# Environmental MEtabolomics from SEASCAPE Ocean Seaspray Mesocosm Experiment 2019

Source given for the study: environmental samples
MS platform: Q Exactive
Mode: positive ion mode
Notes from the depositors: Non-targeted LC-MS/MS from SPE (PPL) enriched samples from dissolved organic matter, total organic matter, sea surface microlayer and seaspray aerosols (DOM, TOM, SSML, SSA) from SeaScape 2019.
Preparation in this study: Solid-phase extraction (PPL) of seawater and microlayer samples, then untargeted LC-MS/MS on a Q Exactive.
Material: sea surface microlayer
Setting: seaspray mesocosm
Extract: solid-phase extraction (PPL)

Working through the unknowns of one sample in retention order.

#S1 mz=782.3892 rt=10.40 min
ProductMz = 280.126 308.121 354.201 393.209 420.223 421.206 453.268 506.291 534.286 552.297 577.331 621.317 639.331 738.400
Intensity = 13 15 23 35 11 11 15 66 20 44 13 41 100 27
ann = [C11H19N3NaO4+] [C12H19N3NaO5+] - - - - - - - - - - [C27H48N6NaO10+ (C6H9NO3 lost)] [C32H57N7NaO11+ (CO2 lost)]
Result: Tentative composition C33H57N7NaO13+. Another ion of the same compound would help confirm this. Confidence 0.75.

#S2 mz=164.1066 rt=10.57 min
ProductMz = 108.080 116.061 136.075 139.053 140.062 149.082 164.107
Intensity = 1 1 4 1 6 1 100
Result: Tentative composition C10H14NO+.

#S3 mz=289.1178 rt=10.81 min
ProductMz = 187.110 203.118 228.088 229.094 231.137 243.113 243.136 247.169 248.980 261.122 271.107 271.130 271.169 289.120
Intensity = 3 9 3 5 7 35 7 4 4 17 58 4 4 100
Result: Precursor loses H2O to 271.107, CO to 261.122, CH2O2 to 243.113, C3H2O3 to 203.118. No formula scored well. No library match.

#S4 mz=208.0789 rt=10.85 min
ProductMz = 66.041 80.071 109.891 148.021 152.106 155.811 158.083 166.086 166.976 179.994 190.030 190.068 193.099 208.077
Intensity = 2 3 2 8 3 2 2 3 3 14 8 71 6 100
ann = - - - [C8H6NS+ (C3H8O lost)] - - - - - - - [C11H12NS+ (H2O lost)] - [C11H14NOS+ precursor]
Result: Ion C11H14NOS+, likely [M+H]+ of C11H13NOS; structure open. Confidence 0.78.

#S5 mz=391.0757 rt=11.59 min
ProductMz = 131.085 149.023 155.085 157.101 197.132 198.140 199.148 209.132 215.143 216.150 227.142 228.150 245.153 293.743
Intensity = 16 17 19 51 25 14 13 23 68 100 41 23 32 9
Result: Fragments with one fitting formula: 157.101 C12H13+, 155.085 C12H11+, 131.085 C10H11+. Tentative formulas, best first: C17H20BrN4O2+ (83% of fragment height). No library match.

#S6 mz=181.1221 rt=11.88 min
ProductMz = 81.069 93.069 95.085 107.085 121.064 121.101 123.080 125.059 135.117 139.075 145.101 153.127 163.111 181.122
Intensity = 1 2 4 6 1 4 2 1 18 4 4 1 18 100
ann = [C6H9+ (C5H8O2 lost)] [C7H9+ (C4H8O2 lost)] [C7H11+ (C4H6O2 lost)] [C8H11+ (C3H6O2 lost)] [C8H9O+ (C3H8O lost)] [C9H13+ (C2H4O2 lost)] [C8H11O+ (C3H6O lost)] [C7H9O2+ (C4H8 lost)] [C10H15+ (CH2O2 lost)] [C8H11O2+ (C3H6 lost)] [C11H13+ (2 H2O lost)] [C10H17O+ (CO lost)] [C11H15O+ (H2O lost)] [C11H17O2+ precursor]
Result: [M+H]+ of C11H16O2, probably Dihydroactinidiolide, CC1(C)CCCC2(C)OC(=O)C=C12. Confidence 0.84.
Candidates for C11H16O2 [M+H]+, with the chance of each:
Dihydroactinidiolide, CC1(C)CCCC2(C)OC(=O)C=C12, p=0.84
other, p=0.16

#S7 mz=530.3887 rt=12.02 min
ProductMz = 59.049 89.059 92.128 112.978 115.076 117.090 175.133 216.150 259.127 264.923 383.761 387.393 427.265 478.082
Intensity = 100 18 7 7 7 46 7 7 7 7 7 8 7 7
ann = [C3H7O+] [C4H9O2+] - - [C6H11O2+] [C6H13O2+] [C9H19O3+] - - - - - - -
Result: Ion C25H56NO10+, likely [M+NH4]+ of C25H52O10; structure open. Confidence 0.75.

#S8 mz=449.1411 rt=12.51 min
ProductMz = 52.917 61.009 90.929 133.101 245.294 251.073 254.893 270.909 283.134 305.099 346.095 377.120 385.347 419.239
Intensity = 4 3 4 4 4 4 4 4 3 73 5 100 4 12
ann = - - - - - [C7H16NaO8+ (C13H10O2 lost)] - - - [C14H18NaO6+ (C6H8O4 lost)] - [C17H22NaO8+ (C3H4O2 lost)] - -
Result: Tentative composition C20H26NaO10+. Another ion of the same compound would help confirm this. Confidence 0.67.

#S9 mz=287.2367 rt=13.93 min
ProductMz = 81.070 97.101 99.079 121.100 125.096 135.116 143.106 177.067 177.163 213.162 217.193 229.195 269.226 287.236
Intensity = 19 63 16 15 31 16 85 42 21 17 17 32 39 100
ann = [C6H9+] [C7H13+ (C13H18O lost)] [C6H11O+ (C14H20 lost)] [C9H13+ (C11H18O lost)] [C8H13O+ (C12H18 lost)] [C10H15+ (C10H16O lost)] - - [C13H21+ (C7H10O lost)] - - [C17H25+ (C3H6O lost)] [C20H29+ (H2O lost)] [C20H31O+ precursor]
Result: Ion formula C20H31O+; adduct and structure open. Confidence 1.00.

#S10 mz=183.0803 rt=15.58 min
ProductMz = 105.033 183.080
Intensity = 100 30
ann = [C7H5O+ (C6H6 lost)] [C13H11O+ precursor]
Result: Ion C13H11O+, likely [M+H]+ of C13H10O; structure open. Confidence 0.76.
Candidates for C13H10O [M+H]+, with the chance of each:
Benzophenone, O=C(c1ccccc1)c1ccccc1, p=0.22
other, p=0.78

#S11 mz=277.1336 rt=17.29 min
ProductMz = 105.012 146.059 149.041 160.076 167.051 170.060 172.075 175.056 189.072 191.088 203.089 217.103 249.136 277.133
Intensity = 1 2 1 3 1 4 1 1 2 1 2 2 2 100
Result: Tentative composition C18H17N2O+. A better scan would help confirm this.

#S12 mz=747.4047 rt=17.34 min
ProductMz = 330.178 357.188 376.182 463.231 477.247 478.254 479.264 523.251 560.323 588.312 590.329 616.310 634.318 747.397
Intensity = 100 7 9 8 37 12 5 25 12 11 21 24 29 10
ann = [C16H25N3NaO3+] - [C14H26N5O7+] - - - - - - [C28H45N4NaO8+•] [C31H45N5NaO5+ (C7H11NO3 lost)] [C32H43N5NaO6+ (C6H13NO2 lost)] [C32H45N5NaO7+ (C6H11NO lost)] [C38H56N6NaO8+ precursor]
Result: Ion C38H56N6NaO8+, likely [M+Na]+ of C38H56N6O8; structure open. Confidence 0.83.

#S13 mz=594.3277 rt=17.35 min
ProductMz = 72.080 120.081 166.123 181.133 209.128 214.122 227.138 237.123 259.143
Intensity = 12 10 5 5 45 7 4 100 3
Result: Fragments with one fitting formula: 166.123 C10H16NO+, 120.081 C8H10N+, 72.080 C4H10N+. No formula scored well. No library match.

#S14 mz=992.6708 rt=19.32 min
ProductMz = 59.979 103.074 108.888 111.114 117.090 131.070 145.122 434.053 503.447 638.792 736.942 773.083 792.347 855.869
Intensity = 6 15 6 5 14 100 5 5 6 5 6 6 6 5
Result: Fragments with one fitting formula: 145.122 C8H17O2+, 131.070 C6H11O3+. No formula scored well. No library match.

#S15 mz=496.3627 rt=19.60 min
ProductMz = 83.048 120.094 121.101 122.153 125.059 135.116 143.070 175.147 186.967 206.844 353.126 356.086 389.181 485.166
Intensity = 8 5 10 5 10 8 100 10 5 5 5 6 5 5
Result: Tentative formulas, best first: C28H50NO6+ (41% of fragment height). Top candidate: [M+H]+ of C28H49NO6. Under C28H50NO6+: peaks explained: 175.147 C13H19+, 143.070 C7H11O3+, 135.116 C10H15+, 125.059 C7H9O2+, 121.101 C9H13+, 83.048 C5H7O+. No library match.
